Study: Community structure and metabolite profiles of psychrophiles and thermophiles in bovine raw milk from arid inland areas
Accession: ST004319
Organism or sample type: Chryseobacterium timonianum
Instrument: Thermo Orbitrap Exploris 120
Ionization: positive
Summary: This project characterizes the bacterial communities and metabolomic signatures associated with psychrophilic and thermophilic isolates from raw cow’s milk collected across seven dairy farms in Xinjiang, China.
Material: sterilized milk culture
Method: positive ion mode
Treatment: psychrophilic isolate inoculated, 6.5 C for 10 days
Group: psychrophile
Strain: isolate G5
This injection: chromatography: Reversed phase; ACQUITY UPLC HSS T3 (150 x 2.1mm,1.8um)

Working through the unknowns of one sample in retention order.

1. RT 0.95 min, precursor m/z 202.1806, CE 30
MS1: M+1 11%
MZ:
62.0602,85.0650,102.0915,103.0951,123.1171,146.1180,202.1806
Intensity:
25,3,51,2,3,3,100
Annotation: Likely 4-Hydroxy-1-(2-hydroxyethyl)-2,2,6,6-tetramethylpiperidine, CC1(C)CC(O)CC(C)(C)N1CCO (C11H23NO2, [M+H]+). Class: Piperidines.
Peaks: 62.0602 = C2H8NO+; 85.0650 = C5H9O+; 102.0915 = C5H12NO+; 123.1171 = C9H15+ (C2H9NO2 lost); 146.1180 = C7H16NO2+ (C4H8 lost); 202.1806 = C11H24NO2+ (precursor)
Chance of each structure for C11H23NO2 [M+H]+: 4-Hydroxy-1-(2-hydroxyethyl)-2,2,6,6-tetramethylpiperidine, CC1(C)CC(O)CC(C)(C)N1CCO (0.78); 1-(2-hydroxyethyl)-2,2,5,6-tetramethylpiperidin-4-ol, CC1C(O)CC(C)(C)N(CCO)C1C (0.04); 1-(2-hydroxyethyl)-2,2,5,5-tetramethylpiperidin-4-ol, CC1(C)CN(CCO)C(C)(C)CC1O (0.04); not listed (0.14)

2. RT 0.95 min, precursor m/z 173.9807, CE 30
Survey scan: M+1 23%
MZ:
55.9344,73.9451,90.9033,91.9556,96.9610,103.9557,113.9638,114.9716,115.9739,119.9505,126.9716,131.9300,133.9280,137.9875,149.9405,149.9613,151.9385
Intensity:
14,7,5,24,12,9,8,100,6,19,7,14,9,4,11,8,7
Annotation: Reads as inorganic or metal-containing ion.

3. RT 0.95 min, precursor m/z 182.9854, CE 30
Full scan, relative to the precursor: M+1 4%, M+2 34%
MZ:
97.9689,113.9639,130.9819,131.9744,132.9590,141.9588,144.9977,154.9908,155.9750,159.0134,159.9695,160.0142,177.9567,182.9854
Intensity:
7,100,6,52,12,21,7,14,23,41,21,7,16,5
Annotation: Reads as inorganic or metal-containing ion.

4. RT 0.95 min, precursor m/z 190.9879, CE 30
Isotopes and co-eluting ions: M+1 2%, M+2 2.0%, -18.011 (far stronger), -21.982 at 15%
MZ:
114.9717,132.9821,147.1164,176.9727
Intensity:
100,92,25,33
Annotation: Reads as inorganic or metal-containing ion.

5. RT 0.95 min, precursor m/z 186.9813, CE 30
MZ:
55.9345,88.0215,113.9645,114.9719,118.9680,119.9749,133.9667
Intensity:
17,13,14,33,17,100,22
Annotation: Reads as inorganic or metal-containing ion. The spectrum may be mixed.

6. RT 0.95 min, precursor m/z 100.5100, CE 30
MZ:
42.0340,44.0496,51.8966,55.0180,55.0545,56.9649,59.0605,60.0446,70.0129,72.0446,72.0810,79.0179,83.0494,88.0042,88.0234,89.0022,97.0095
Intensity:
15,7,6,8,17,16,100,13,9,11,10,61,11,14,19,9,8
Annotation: No confident match or formula.

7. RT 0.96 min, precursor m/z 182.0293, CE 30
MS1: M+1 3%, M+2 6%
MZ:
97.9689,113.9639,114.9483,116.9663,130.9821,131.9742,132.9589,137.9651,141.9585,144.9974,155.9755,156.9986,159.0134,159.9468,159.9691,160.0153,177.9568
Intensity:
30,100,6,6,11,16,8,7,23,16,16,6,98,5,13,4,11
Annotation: Reads as inorganic or metal-containing ion. A better scan would help confirm this.

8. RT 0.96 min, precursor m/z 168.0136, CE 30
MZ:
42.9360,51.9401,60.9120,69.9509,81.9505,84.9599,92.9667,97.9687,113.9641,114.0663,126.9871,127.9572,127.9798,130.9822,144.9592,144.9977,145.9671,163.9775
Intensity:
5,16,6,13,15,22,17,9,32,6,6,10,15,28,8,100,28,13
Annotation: Reads as inorganic or metal-containing ion.

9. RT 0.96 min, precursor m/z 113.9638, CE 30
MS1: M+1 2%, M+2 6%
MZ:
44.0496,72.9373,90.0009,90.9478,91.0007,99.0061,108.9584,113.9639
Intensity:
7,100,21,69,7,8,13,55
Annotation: Probably not a sample metabolite as such: iron adduct ion, FeC2H4NO+.

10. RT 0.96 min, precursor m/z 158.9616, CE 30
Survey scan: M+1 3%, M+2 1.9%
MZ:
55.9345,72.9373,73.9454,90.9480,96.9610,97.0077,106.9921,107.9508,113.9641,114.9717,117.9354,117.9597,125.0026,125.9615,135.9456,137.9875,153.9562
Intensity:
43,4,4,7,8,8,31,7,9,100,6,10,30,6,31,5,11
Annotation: Reads as inorganic or metal-containing ion.

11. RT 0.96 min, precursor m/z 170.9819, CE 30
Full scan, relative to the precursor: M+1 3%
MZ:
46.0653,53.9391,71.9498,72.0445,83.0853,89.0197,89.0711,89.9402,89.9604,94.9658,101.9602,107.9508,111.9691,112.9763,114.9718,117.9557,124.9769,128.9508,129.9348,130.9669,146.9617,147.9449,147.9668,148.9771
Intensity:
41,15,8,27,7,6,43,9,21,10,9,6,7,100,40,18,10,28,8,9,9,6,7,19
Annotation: Reads as inorganic or metal-containing ion.

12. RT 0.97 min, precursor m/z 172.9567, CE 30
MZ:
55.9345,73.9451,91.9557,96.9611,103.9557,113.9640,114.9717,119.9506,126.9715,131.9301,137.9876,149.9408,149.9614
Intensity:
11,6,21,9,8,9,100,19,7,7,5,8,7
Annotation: Reads as inorganic or metal-containing ion. The spectrum may be mixed.

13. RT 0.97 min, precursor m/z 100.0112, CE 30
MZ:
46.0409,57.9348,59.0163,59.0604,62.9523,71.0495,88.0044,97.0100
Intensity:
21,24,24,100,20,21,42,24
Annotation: Unassigned. The spectrum may be mixed.

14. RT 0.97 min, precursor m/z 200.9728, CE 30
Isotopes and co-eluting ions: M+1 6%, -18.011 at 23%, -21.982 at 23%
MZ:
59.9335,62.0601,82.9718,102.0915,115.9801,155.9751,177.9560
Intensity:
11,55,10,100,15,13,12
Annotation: Reads as inorganic or metal-containing ion.

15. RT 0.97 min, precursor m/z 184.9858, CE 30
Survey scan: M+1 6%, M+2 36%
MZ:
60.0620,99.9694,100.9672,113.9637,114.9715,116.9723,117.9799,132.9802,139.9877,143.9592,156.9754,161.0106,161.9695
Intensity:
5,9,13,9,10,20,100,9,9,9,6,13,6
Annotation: Reads as inorganic or metal-containing ion.
